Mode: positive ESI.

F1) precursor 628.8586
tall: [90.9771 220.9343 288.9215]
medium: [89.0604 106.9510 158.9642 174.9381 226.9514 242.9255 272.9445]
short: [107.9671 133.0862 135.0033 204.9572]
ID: Reads as inorganic or metal-containing ion. Confidence 0.80. Observed at 1174 s.

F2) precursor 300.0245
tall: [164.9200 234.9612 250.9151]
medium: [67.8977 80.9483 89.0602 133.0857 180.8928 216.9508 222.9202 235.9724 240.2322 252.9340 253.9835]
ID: Reads as inorganic or metal-containing ion. Confidence 0.80. Observed at 1205 s.

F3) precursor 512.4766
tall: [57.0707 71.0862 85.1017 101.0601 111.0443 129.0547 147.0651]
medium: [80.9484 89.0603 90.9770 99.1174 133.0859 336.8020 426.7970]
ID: Best ion formula, uncertain: C32H63O4+. The selected precursor is its M+1 isotope peak. Confidence 0.78. Observed at 1210 s.

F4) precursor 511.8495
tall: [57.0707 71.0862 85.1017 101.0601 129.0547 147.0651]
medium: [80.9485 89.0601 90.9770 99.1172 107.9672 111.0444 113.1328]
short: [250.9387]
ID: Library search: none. No formula scored well. Low-mass fragments fit 113.1328 C8H17+, 111.0444 C6H7O2+, 101.0601 C5H9O2+, 99.1172 C7H15+, 89.0601 C4H9O2+, 85.1017 C6H13+, 71.0862 C5H11+, 57.0707 C4H9+. Observed at 1230 s.

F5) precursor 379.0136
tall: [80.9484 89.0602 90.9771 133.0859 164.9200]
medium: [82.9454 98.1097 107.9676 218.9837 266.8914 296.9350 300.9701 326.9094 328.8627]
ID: Reads as inorganic or metal-containing ion. Confidence 0.80. Observed at 1230 s.

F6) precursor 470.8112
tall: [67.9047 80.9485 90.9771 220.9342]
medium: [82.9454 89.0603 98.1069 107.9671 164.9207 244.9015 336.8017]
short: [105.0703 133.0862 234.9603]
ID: Reads as inorganic or metal-containing ion. Confidence 0.65. Observed at 1237 s.

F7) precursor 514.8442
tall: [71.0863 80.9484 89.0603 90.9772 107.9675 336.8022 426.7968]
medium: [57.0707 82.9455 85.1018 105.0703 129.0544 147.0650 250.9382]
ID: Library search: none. No formula scored well. Low-mass fragments fit 105.0703 C8H9+, 89.0603 C4H9O2+, 85.1018 C6H13+, 71.0863 C5H11+, 57.0707 C4H9+. Possible markers: 89.0603 (polyethylene glycol unit). Observed at 1237 s.

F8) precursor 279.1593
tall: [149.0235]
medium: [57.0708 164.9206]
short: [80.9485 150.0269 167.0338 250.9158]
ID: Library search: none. Formula candidates: C16H23O4+ 0.66. If right, neutral C16H22O4, [M+H]+. Assuming C16H23O4+: fragments: 149.0235 C8H5O3+, 57.0708 C4H9+. Observed at 1260 s.

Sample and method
Source: Mus musculus
MS platform: Q Exactive Plus
Sample: strain: Neuro-2a; material: cells; treatment: imidacloprid
Dataset: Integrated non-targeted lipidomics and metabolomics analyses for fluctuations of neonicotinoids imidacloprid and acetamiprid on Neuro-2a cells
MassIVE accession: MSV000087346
